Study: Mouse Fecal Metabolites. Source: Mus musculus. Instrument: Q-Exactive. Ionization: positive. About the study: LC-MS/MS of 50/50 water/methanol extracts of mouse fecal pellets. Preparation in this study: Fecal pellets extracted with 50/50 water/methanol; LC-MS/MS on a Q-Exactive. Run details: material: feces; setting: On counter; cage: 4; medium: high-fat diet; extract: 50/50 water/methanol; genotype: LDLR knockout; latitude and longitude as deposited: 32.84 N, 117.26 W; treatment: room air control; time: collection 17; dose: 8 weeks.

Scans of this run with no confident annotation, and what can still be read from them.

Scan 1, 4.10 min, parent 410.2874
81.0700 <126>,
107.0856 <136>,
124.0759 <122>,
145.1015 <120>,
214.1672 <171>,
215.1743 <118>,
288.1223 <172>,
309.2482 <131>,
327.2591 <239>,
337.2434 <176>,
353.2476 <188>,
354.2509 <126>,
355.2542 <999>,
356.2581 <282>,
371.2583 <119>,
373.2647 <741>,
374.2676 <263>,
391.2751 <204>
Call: Small ions: 145.1015 C11H13+, 107.0856 C8H11+, 81.0700 C6H9+.

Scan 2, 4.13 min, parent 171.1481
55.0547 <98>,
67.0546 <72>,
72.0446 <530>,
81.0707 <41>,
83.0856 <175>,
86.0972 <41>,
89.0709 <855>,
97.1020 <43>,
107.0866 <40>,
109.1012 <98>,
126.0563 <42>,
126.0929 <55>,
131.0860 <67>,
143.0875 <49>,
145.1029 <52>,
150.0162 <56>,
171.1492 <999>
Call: Tentatively 3-Cyclohexyl-1,1-dimethylurea, CN(C)C(=O)NC1CCCCC1 (C9H18N2O, [M+H]+). Confidence 0.62.
Peak assignments: 171.1492 C9H19N2O+ precursor; 109.1012 C8H13+ (loss of CH6N2O); 107.0866 C8H11+ (loss of CH8N2O); 97.1020 C7H13+ (loss of C2H6N2O); 89.0709 C3H9N2O+ (loss of C6H10); 86.0972 C5H12N+ (loss of C4H7NO); 83.0856 C6H11+ (loss of C3H8N2O); 81.0707 C6H9+ (loss of C3H10N2O); 72.0446 C3H6NO+ (loss of C6H13N); 67.0546 C5H7+; 55.0547 C4H7+
Possible structures for C9H18N2O [M+H]+ (probability): 3-Cyclohexyl-1,1-dimethylurea, CN(C)C(=O)NC1CCCCC1 0.62; not listed 0.38

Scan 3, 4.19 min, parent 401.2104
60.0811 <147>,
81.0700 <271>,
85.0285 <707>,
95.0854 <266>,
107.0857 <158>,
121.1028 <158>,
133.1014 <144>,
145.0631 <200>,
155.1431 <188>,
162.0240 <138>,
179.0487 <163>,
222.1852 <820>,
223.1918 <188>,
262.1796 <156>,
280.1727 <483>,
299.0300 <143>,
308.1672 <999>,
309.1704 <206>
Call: C19H33N2O5S+; most likely C19H32N2O5S as [M+H]+. No structure assigned. Likely class: Carboxylic acids and derivatives. A better scan would help confirm this. Confidence 0.76.
Peak assignments: 308.1672 C17H26NO2S+ (loss of C2H7NO3); 280.1727 C16H26NOS+; 262.1796 C16H24NO2+; 222.1852 C14H24NO+; 162.0240 C8H6N2S+•; 155.1431 C10H19O+; 133.1014 C10H13+; 107.0857 C8H11+; 95.0854 C7H11+; 85.0285 C4H5O2+; 81.0700 C6H9+; 60.0811 C3H10N+

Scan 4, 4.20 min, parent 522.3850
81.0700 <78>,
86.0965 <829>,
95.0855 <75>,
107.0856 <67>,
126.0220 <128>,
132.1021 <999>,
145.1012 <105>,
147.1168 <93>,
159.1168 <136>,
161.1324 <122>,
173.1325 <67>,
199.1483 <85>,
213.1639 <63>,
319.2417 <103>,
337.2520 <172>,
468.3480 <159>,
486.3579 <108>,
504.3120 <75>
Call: Small ions: 173.1325 C13H17+, 161.1324 C12H17+, 159.1168 C12H15+, 147.1168 C11H15+, 145.1012 C11H13+, 107.0856 C8H11+, 95.0855 C7H11+, 86.0965 C5H12N+, 81.0700 C6H9+. Commonly read as 86.0965 (leucine or isoleucine immonium), though other structures fit.

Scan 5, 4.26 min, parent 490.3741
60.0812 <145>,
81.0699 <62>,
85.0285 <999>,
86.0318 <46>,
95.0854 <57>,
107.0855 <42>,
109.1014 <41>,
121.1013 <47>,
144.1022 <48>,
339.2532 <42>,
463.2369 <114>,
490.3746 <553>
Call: Small ions: 95.0854 C7H11+, 85.0285 C4H5O2+, 81.0699 C6H9+, 60.0812 C3H10N+. Commonly read as 85.0285 (the acylcarnitine marker), though other structures fit. Ranked ion formulas (unconfirmed): C26H52NO7+, score 0.28.

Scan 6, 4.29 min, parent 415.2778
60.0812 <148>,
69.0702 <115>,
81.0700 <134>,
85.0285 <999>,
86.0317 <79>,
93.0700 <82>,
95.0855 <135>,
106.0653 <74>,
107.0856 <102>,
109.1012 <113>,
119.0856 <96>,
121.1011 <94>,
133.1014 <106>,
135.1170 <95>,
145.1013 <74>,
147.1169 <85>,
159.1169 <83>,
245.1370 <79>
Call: Small ions: 159.1169 C12H15+, 147.1169 C11H15+, 145.1013 C11H13+, 135.1170 C10H15+, 133.1014 C10H13+, 121.1011 C9H13+, 119.0856 C9H11+, 109.1012 C8H13+, 107.0856 C8H11+, 106.0653 C7H8N+, 95.0855 C7H11+, 93.0700 C7H9+, 85.0285 C4H5O2+, 81.0700 C6H9+, 69.0702 C5H9+, 60.0812 C3H10N+. Commonly read as 85.0285 (the acylcarnitine marker), though other structures fit. Ranked ion formulas (unconfirmed): C21H39N2O6+, score 0.26.

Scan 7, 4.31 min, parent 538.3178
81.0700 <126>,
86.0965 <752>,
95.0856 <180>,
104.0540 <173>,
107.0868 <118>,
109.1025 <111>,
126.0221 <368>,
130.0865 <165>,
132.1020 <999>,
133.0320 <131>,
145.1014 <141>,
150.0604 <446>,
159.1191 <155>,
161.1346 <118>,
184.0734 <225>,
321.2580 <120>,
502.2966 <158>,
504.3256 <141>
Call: Tentatively CC(CCC(O)C(C)C(=O)NCCS(=O)(=O)O)C1CCC2C3C(O)CC4CC(O)CCC4(C)C3CC(O)C12C or a related isomer (C29H51NO8S, [M+H-2H2O]+). Likely class: Steroids and steroid derivatives. A better scan would help confirm this. Confidence 0.60.
Peak assignments: 502.2966 C29H44NO4S+ (loss of 2 H2O); 321.2580 C24H33+; 184.0734 C9H12O4+•; 159.1191 C9H19S+; 145.1014 C11H13+; 133.0320 C5H9O2S+; 132.1020 C6H14NO2+; 130.0865 C6H12NO2+; 126.0221 C2H8NO3S+; 104.0540 C4H10NS+; 95.0856 C7H11+; 86.0965 C5H12N+; 81.0700 C6H9+

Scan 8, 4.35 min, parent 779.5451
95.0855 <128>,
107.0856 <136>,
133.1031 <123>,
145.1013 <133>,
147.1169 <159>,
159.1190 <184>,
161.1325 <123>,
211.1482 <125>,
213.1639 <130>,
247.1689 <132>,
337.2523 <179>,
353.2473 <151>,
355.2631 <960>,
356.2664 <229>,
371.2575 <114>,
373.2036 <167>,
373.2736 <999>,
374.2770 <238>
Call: Small ions: 161.1325 C12H17+, 147.1169 C11H15+, 145.1013 C11H13+, 107.0856 C8H11+, 95.0855 C7H11+.

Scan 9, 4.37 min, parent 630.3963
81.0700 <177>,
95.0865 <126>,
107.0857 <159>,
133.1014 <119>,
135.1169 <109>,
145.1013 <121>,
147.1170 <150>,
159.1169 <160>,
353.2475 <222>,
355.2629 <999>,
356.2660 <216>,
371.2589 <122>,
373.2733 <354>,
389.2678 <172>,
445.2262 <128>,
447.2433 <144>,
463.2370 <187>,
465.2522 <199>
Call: Small ions: 159.1169 C12H15+, 147.1170 C11H15+, 145.1013 C11H13+, 135.1169 C10H15+, 133.1014 C10H13+, 107.0857 C8H11+, 95.0865 C7H11+, 81.0700 C6H9+.

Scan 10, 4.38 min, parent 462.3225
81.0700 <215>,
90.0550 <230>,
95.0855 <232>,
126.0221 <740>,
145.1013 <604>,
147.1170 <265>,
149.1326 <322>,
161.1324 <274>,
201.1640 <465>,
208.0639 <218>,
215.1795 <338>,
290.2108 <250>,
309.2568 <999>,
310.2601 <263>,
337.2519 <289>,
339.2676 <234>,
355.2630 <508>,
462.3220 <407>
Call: C27H44NO5+; most likely C27H43NO5 as [M+H]+. No structure assigned. Likely class: Steroids and steroid derivatives. Confidence 0.88.
Peak assignments: 462.3220 C27H44NO5+ precursor; 355.2630 C24H35O2+; 339.2676 C24H35O+; 337.2519 C24H33O+; 309.2568 C23H33+; 290.2108 C18H28NO2+; 215.1795 C16H23+; 201.1640 C15H21+; 161.1324 C12H17+; 149.1326 C11H17+; 147.1170 C11H15+; 145.1013 C11H13+; 95.0855 C7H11+; 90.0550 C3H8NO2+; 81.0700 C6H9+

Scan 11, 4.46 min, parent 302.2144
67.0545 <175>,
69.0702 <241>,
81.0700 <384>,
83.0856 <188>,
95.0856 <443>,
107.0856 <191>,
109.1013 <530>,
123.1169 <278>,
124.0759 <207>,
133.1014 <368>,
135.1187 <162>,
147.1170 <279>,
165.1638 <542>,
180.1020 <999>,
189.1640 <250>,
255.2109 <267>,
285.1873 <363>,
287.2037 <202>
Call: Precursor loses NH3 to 285.1873. Small ions: 165.1638 C12H21+, 123.1169 C9H15+, 109.1013 C8H13+, 95.0856 C7H11+, 83.0856 C6H11+, 81.0700 C6H9+, 69.0702 C5H9+, 67.0545 C5H7+.

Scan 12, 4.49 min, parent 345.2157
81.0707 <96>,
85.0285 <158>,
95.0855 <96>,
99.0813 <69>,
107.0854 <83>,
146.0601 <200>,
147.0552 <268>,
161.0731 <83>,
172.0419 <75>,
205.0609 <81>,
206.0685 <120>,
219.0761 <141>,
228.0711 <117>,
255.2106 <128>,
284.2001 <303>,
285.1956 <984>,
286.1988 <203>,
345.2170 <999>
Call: C20H29N2O3+; most likely C20H28N2O3 as [M+H]+. No structure assigned. Confidence 0.80.
Peak assignments: 345.2170 C20H29N2O3+ precursor; 285.1956 C18H25N2O+ (loss of C2H4O2); 284.2001 C19H26NO+ (loss of CH3NO2); 255.2106 C19H27+ (loss of CH2N2O3); 219.0761 C11H11N2O3+; 206.0685 C10H10N2O3+•; 205.0609 C10H9N2O3+; 147.0552 C8H7N2O+; 146.0601 C9H8NO+; 107.0854 C8H11+; 99.0813 C6H11O+; 95.0855 C7H11+; 85.0285 C4H5O2+; 81.0707 C6H9+

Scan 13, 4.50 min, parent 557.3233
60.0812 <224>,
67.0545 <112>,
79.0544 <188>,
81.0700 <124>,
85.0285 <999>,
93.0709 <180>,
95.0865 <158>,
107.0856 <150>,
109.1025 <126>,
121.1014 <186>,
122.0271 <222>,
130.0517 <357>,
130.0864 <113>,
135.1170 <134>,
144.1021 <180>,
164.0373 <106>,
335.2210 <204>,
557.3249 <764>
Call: Small ions: 135.1170 C10H15+, 121.1014 C9H13+, 107.0856 C8H11+, 95.0865 C7H11+, 93.0709 C7H9+, 85.0285 C4H5O2+, 81.0700 C6H9+, 79.0544 C6H7+, 67.0545 C5H7+, 60.0812 C3H10N+. Commonly read as 85.0285 (the acylcarnitine marker), though other structures fit.

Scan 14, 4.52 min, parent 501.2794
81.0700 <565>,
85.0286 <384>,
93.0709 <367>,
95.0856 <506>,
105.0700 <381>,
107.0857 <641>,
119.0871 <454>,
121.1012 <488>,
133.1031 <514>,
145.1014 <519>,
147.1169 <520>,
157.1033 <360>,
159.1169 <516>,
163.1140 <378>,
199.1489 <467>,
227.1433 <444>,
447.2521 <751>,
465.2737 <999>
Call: Small ions: 159.1169 C12H15+, 147.1169 C11H15+, 145.1014 C11H13+, 121.1012 C9H13+, 107.0857 C8H11+, 105.0700 C8H9+, 95.0856 C7H11+, 93.0709 C7H9+, 85.0286 C4H5O2+, 81.0700 C6H9+.

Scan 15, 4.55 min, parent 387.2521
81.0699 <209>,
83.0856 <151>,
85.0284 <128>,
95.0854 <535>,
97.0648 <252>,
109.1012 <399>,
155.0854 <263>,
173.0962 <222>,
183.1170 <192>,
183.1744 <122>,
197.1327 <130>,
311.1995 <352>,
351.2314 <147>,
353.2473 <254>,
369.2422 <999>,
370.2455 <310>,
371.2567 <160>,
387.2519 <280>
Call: Ion formula probably C24H35O4+. Confidence 0.84.
Peak assignments: 387.2519 C24H35O4+ precursor; 369.2422 C24H33O3+ (loss of H2O); 351.2314 C24H31O2+ (loss of 2 H2O); 311.1995 C21H27O2+ (loss of C3H8O2); 197.1327 C15H17+; 183.1744 C12H23O+; 183.1170 C14H15+; 173.0962 C12H13O+; 155.0854 C12H11+; 109.1012 C8H13+; 97.0648 C6H9O+; 95.0854 C7H11+; 85.0284 C4H5O2+; 83.0856 C6H11+; 81.0699 C6H9+
Possible structures for C24H34O4 [M+H]+ (probability): Bufalin, CC12CCC(O)CC1CCC1C2CCC2(C)C(c3ccc(=O)oc3)CCC12O 0.11; not listed 0.89

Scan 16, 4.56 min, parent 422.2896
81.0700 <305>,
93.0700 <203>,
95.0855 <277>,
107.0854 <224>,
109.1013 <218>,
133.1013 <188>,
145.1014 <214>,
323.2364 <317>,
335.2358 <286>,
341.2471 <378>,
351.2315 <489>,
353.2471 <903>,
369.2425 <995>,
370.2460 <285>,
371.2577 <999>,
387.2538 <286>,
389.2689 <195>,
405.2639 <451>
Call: C24H40NO5+; most likely C24H36O5 as [M+NH4]+. No structure assigned. Likely class: Steroids and steroid derivatives. Confidence 0.93.
Peak assignments: 405.2639 C24H37O5+ (loss of NH3); 387.2538 C24H35O4+ (loss of H2O + NH3); 369.2425 C24H33O3+ (loss of 2 H2O + NH3); 351.2315 C24H31O2+ (loss of H9NO3); 341.2471 C23H33O2+ (loss of CH7NO3); 323.2364 C23H31O+ (loss of CH9NO4); 145.1014 C11H13+; 133.1013 C10H13+; 109.1013 C8H13+; 107.0854 C8H11+; 95.0855 C7H11+; 93.0700 C7H9+; 81.0700 C6H9+
Possible structures for C24H36O5 [M+NH4]+ (probability): CC(CCC(O)O)C1CCC2C3C(=O)CC4CC(=O)CCC4(C)C3CC(=O)C12C 0.11; not listed 0.89

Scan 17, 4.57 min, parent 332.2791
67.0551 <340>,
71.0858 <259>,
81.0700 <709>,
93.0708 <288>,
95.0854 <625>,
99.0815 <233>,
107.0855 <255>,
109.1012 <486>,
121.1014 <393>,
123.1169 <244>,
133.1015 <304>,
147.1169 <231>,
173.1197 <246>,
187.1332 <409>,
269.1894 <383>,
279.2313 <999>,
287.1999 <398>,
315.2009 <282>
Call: C18H38NO4+; most likely C18H34O4 as [M+NH4]+. No structure assigned. Confidence 0.82.
Peak assignments: 279.2313 C18H31O2+ (loss of 2 H2O + NH3); 187.1332 C10H19O3+; 147.1169 C11H15+; 133.1015 C10H13+; 123.1169 C9H15+; 121.1014 C9H13+; 109.1012 C8H13+; 107.0855 C8H11+; 99.0815 C6H11O+; 95.0854 C7H11+; 93.0708 C7H9+; 81.0700 C6H9+; 71.0858 C5H11+; 67.0551 C5H7+

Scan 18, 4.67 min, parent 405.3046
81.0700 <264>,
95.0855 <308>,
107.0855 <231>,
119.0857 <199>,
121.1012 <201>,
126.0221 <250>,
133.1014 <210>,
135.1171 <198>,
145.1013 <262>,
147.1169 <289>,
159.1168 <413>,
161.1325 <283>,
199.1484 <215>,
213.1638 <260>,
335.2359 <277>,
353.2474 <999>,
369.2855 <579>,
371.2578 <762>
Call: Precursor loses 2 H2O to 369.2855. Small ions: 161.1325 C12H17+, 159.1168 C12H15+, 147.1169 C11H15+, 145.1013 C11H13+, 135.1171 C10H15+, 133.1014 C10H13+, 121.1012 C9H13+, 119.0857 C9H11+, 107.0855 C8H11+, 95.0855 C7H11+, 81.0700 C6H9+.

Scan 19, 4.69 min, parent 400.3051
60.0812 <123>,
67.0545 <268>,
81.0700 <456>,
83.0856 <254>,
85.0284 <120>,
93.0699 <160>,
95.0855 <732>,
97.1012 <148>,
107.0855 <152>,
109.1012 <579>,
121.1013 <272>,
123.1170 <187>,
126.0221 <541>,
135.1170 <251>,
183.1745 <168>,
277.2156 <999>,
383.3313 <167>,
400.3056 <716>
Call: Ion formula probably C22H42NO5+. Confidence 0.78.
Peak assignments: 400.3056 C22H42NO5+ precursor; 183.1745 C12H23O+; 135.1170 C10H15+; 123.1170 C9H15+; 121.1013 C9H13+; 109.1012 C8H13+; 107.0855 C8H11+; 97.1012 C7H13+; 95.0855 C7H11+; 93.0699 C7H9+; 85.0284 C4H5O2+; 83.0856 C6H11+; 81.0700 C6H9+; 67.0545 C5H7+; 60.0812 C3H10N+

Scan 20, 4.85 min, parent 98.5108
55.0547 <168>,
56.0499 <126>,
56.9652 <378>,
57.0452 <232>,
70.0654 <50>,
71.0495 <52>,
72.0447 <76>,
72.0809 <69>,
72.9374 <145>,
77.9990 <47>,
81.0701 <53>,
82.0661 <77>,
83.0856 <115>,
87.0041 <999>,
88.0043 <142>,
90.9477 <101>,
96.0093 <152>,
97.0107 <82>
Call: Unassigned.

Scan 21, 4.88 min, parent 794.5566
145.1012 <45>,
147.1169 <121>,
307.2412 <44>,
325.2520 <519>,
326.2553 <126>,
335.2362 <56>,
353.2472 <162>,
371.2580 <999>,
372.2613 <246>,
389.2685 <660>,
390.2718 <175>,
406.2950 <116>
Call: C48H76NO8+; most likely C24H36O4 as [2M+NH4]+. No structure assigned. Another ion of the same compound would help confirm this. Confidence 0.76.
Peak assignments: 406.2950 C24H40NO4+; 389.2685 C24H37O4+; 371.2580 C24H35O3+; 353.2472 C24H33O2+; 335.2362 C24H31O+; 325.2520 C23H33O+; 307.2412 C23H31+; 147.1169 C11H15+; 145.1012 C11H13+

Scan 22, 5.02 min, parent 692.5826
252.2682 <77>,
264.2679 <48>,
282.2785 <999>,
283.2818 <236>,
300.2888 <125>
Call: Ranked ion formulas (unconfirmed): C42H78NO6+, score 0.50.

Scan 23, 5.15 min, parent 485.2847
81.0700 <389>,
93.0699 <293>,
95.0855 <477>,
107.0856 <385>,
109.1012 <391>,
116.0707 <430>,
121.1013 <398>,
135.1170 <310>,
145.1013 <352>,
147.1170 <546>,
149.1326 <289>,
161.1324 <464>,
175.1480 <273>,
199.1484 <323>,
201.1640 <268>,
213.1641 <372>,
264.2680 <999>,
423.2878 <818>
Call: Small ions: 161.1324 C12H17+, 149.1326 C11H17+, 147.1170 C11H15+, 145.1013 C11H13+, 135.1170 C10H15+, 121.1013 C9H13+, 116.0707 C5H10NO2+, 109.1012 C8H13+, 107.0856 C8H11+, 95.0855 C7H11+, 93.0699 C7H9+, 81.0700 C6H9+. Ranked ion formulas (unconfirmed): C24H41N2O8+, score 0.17.

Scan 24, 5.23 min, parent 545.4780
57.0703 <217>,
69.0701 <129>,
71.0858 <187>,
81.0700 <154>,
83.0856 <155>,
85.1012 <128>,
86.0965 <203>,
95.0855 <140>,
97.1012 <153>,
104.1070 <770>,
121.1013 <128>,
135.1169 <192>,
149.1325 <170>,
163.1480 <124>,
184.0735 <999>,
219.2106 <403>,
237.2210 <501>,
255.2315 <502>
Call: Small ions: 163.1480 C12H19+, 149.1325 C11H17+, 135.1169 C10H15+, 121.1013 C9H13+, 104.1070 C5H14NO+, 97.1012 C7H13+, 95.0855 C7H11+, 86.0965 C5H12N+, 85.1012 C6H13+, 83.0856 C6H11+, 81.0700 C6H9+, 71.0858 C5H11+, 69.0701 C5H9+, 57.0703 C4H9+. Commonly read as 104.1070 (choline), though other structures fit.

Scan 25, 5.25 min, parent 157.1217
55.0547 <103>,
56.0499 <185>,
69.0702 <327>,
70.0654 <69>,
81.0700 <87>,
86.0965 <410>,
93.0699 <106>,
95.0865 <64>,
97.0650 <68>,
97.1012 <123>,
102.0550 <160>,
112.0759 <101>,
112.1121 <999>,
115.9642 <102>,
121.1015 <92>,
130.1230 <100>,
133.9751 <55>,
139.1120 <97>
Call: Precursor loses C2H4O2 to 97.1012. Small ions: 112.1121 C7H14N+, 97.1012 C7H13+, 95.0865 C7H11+, 86.0965 C5H12N+, 81.0700 C6H9+, 69.0702 C5H9+, 55.0547 C4H7+. Commonly read as 86.0965 (leucine or isoleucine immonium), though other structures fit.
